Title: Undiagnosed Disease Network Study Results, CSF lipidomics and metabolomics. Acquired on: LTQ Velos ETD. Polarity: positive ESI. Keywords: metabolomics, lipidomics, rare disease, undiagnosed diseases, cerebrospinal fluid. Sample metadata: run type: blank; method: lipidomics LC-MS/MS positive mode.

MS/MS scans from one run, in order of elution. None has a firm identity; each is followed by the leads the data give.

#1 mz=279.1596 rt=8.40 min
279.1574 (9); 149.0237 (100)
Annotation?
Likely formula C16H22O4 ([M+H]+, ion C16H23O4+). Likely class: Benzene and substituted derivatives.
Chance of each structure for C16H22O4 [M+H]+: Diisobutyl phthalate, CC(C)COC(=O)c1ccccc1C(=O)OCC(C)C: 18% | Octyl hydrogen phthalate, CCCCCCCCOC(=O)c1ccccc1C(=O)O: 6% | Dibutyl phthalate, CCCCOC(=O)c1ccccc1C(=O)OCCCC: 6% | none of these: 70%
Peak formulas, by exact mass: 279.1574 C16H23O4+ precursor | 149.0237 C8H5O3+

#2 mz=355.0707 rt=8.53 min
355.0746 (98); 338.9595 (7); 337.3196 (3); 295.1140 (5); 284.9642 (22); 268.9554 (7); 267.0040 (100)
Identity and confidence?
Reads as siloxane background ion. A better scan would help confirm this.

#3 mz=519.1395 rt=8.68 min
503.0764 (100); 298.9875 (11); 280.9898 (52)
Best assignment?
Reads as siloxane background ion. A better scan would help confirm this.

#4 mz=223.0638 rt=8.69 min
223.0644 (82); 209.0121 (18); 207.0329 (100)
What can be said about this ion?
Reads as siloxane background ion.

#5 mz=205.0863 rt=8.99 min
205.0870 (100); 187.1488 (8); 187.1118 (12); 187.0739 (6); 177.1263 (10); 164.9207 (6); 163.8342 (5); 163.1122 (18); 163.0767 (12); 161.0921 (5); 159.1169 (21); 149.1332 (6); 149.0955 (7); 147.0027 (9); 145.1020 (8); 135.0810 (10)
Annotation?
Tentative composition C12H13O3+. A better scan would help confirm this.

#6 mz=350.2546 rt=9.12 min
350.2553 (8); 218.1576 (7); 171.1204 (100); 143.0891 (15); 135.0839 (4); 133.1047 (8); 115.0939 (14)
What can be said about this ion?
Formula candidates: C21H36NOS+ 0.17. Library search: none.

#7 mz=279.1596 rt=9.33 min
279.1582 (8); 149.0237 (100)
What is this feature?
Likely formula C16H22O4 ([M+H]+, ion C16H23O4+). Likely class: Benzene and substituted derivatives.
Chance of each structure for C16H22O4 [M+H]+: Dibutyl phthalate, CCCCOC(=O)c1ccccc1C(=O)OCCCC: 30% | Diisobutyl phthalate, CC(C)COC(=O)c1ccccc1C(=O)OCC(C)C: 17% | none of these: 53%
Peak formulas, by exact mass: 279.1582 C16H23O4+ precursor | 149.0237 C8H5O3+

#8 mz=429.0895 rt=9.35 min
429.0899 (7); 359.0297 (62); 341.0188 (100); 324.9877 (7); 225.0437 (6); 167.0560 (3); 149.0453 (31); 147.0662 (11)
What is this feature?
Reads as siloxane background ion.

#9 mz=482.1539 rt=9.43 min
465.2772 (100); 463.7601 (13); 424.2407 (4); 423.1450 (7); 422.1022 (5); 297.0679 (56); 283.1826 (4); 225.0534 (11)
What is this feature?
Reads as siloxane background ion. A better scan would help confirm this.

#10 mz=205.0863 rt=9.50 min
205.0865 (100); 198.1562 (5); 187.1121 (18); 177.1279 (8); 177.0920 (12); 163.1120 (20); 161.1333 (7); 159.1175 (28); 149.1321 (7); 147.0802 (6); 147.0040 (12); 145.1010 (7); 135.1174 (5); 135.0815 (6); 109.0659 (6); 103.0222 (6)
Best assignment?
Tentative composition C12H13O3+. A better scan would help confirm this.

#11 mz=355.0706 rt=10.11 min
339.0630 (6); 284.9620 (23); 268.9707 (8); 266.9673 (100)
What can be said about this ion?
Reads as inorganic or metal-containing ion.

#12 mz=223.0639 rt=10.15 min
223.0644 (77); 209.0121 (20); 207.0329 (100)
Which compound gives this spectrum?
Reads as siloxane background ion.

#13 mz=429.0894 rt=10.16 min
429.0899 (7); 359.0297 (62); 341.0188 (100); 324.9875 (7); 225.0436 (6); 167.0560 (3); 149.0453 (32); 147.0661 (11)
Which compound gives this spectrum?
Reads as siloxane background ion.

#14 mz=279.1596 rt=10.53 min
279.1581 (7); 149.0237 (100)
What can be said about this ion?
[M+H]+ of C16H22O4; a weak lead is Dibutyl phthalate, CCCCOC(=O)c1ccccc1C(=O)OCCCC or something close to it. Likely class: Benzene and substituted derivatives.
Chance of each structure for C16H22O4 [M+H]+: Dibutyl phthalate, CCCCOC(=O)c1ccccc1C(=O)OCCCC: 52% | Diisobutyl phthalate, CC(C)COC(=O)c1ccccc1C(=O)OCC(C)C: 7% | MEHP, CCCCC(CC)COC(=O)c1ccccc1C(=O)O: 5% | none of these: 36%
Peak formulas, by exact mass: 279.1581 C16H23O4+ precursor | 149.0237 C8H5O3+

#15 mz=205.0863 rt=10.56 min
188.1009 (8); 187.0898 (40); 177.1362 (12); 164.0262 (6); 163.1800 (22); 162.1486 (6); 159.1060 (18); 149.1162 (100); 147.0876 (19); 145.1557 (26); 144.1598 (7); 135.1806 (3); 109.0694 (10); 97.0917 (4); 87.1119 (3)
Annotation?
Tentative composition C12H13O3+. A better scan would help confirm this. Some main peaks are unassigned, so the spectrum may be mixed.

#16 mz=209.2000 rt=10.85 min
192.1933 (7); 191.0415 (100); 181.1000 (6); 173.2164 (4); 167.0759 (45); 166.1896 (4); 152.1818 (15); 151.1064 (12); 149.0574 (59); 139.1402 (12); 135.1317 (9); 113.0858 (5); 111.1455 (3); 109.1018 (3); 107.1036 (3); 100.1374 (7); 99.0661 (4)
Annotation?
Reads as siloxane background ion. A better scan would help confirm this.

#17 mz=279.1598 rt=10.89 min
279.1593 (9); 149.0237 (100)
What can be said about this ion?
[M+H]+ of C16H22O4; a weak lead is Dibutyl phthalate, CCCCOC(=O)c1ccccc1C(=O)OCCCC or something close to it. Likely class: Benzene and substituted derivatives.
Chance of each structure for C16H22O4 [M+H]+: Dibutyl phthalate, CCCCOC(=O)c1ccccc1C(=O)OCCCC: 51% | Diisobutyl phthalate, CC(C)COC(=O)c1ccccc1C(=O)OCC(C)C: 7% | MEHP, CCCCC(CC)COC(=O)c1ccccc1C(=O)O: 5% | none of these: 37%
Peak formulas, by exact mass: 279.1593 C16H23O4+ precursor | 149.0237 C8H5O3+

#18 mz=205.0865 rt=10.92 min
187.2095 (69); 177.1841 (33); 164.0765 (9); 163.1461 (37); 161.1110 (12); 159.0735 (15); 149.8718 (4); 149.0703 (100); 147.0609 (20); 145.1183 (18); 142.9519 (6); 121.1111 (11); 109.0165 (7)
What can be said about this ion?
Tentative composition C12H13O3+. A better scan would help confirm this. Some main peaks are unassigned, so the spectrum may be mixed.

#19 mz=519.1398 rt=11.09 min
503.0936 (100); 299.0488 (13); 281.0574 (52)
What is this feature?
Reads as siloxane background ion. A better scan would help confirm this.

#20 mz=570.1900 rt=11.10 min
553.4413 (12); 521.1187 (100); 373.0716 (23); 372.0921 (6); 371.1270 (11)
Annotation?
Tentative composition C28H32N3O8S+. A better scan would help confirm this. Some main peaks are unassigned, so the spectrum may be mixed.

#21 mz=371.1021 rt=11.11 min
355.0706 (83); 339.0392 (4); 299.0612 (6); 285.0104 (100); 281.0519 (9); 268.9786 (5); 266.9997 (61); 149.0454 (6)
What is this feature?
Reads as siloxane background ion. A better scan would help confirm this.

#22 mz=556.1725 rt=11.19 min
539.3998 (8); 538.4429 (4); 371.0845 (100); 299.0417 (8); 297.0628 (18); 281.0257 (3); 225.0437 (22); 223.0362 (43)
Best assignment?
Reads as siloxane background ion. A better scan would help confirm this.

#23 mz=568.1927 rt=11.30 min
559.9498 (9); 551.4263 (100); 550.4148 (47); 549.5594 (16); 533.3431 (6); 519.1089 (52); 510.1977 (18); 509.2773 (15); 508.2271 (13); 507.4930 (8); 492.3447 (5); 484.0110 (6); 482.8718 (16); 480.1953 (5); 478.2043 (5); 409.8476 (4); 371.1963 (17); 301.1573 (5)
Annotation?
Reads as siloxane background ion. A better scan would help confirm this.

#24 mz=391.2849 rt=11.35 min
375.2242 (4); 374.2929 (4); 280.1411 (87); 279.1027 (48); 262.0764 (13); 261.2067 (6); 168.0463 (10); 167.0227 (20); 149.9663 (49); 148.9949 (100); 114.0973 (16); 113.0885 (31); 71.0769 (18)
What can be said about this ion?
Tentative composition C24H39O4+. A better scan would help confirm this. Some main peaks are unassigned, so the spectrum may be mixed.

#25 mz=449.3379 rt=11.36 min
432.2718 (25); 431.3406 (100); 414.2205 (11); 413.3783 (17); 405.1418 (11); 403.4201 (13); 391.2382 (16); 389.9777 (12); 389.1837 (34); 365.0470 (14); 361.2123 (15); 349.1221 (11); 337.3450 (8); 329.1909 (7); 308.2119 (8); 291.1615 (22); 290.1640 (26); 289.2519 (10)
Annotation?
Tentative composition C26H45N2O4+. A better scan would help confirm this. Some main peaks are unassigned, so the spectrum may be mixed.
